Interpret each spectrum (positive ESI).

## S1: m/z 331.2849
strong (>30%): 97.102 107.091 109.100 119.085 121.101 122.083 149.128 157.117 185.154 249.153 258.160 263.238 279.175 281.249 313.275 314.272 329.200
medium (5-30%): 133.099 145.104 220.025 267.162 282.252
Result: Ion formula C19H39O4+; adduct and structure open. Some main peaks are unassigned, so the spectrum may be mixed. Observed at 6.8 min.

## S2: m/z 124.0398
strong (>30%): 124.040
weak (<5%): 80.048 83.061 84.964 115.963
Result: [M+H]+ of C6H5NO2; best candidate, uncertain: nicotinic acid, O=C(O)c1cccnc1. Observed at 6.8 min.

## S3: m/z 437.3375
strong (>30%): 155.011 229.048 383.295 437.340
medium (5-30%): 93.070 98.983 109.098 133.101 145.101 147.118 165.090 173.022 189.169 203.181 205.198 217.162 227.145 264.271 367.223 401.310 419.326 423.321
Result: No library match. Candidate ion formulas, none certain: C23H50O5P+ (score 0.14, explains 62%). Mass differences fit H2O to 419.326. Low-mass fragments fit 147.118 C11H15+, 145.101 C11H13+, 133.101 C10H13+, 93.070 C7H9+. Observed at 6.8 min.

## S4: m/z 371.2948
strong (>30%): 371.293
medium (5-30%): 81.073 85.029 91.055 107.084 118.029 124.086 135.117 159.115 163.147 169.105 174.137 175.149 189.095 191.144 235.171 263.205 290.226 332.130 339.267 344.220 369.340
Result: Ion formula C25H39O2+; adduct and structure open. Observed at 6.9 min.

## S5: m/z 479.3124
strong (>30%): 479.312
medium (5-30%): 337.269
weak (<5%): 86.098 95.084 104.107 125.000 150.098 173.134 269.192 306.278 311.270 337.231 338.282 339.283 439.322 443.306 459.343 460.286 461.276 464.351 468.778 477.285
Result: Best ion formula, uncertain: C26H43N2O6+. A better scan would help confirm this. Observed at 6.9 min.

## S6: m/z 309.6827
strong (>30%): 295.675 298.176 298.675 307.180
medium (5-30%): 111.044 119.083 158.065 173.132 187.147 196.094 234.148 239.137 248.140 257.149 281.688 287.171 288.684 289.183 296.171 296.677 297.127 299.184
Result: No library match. Formula: undetermined. Mass differences fit CO to 281.688. Observed at 6.9 min.

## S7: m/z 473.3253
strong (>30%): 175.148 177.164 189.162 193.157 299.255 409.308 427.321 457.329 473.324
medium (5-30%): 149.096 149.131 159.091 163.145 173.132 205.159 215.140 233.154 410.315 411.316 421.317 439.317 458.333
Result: C29H45O5+; most likely C29H44O5 as [M+H]+. No structure assigned. Observed at 6.9 min.

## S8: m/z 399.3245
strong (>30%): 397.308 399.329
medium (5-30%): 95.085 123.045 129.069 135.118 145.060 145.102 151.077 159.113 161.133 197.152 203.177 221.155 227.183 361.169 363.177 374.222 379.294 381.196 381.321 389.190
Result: Best ion formula, uncertain: C27H43O2+. Observed at 6.9 min.

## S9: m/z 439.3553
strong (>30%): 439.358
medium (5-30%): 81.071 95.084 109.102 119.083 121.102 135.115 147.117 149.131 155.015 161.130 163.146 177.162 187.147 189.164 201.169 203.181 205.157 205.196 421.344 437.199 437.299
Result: Ion formula C30H47O2+; adduct and structure open. Observed at 6.9 min.

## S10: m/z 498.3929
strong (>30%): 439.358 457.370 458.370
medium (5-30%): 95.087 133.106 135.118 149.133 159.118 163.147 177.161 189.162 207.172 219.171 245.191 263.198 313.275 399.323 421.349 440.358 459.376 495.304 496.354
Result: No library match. Formula: undetermined. Low-mass fragments fit 149.133 C11H17+, 135.118 C10H15+, 95.087 C7H11+. Observed at 7.0 min.

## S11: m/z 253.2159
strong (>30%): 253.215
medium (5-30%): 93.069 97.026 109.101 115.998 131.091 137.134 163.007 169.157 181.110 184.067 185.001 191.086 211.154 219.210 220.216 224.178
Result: Best ion formula, uncertain: C16H29O2+. Observed at 7.0 min.

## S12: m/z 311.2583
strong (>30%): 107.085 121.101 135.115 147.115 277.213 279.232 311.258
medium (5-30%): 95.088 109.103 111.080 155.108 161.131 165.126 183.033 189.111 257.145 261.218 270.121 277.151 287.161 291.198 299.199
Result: Best ion formula, uncertain: C19H35O3+. Some main peaks are unassigned, so the spectrum may be mixed. Observed at 7.1 min.

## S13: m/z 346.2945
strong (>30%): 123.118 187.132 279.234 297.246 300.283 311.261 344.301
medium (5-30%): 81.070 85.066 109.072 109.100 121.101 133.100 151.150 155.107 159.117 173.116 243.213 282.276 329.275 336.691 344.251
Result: Best ion formula, uncertain: C19H40NO4+. Another ion of the same compound would help confirm this. Observed at 7.1 min.

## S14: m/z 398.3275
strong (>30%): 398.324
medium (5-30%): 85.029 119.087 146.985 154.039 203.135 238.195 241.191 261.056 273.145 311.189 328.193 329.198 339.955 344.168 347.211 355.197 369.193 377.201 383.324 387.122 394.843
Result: Best ion formula, uncertain: C23H44NO4+. Observed at 7.1 min.

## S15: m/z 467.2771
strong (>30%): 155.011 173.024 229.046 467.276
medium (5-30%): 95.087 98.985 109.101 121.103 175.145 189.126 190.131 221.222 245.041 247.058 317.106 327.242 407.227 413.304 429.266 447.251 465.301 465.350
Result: Best ion formula, uncertain: C22H44O8P+. Estimated probability 0.58. Observed at 7.2 min.
Peak formulas, by exact mass: 98.985: H4O4P+; 109.101: C8H13+; 155.011: C3H8O5P+; 229.046: C6H14O7P+; 245.041: C6H14O8P+; 247.058: C6H16O8P+; 467.276: C22H44O8P+ precursor

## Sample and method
Source: Mus musculus
Acquired on: maXis
Preparation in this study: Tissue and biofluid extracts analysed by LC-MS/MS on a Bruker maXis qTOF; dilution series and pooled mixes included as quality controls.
Run details: material: cecum
Title: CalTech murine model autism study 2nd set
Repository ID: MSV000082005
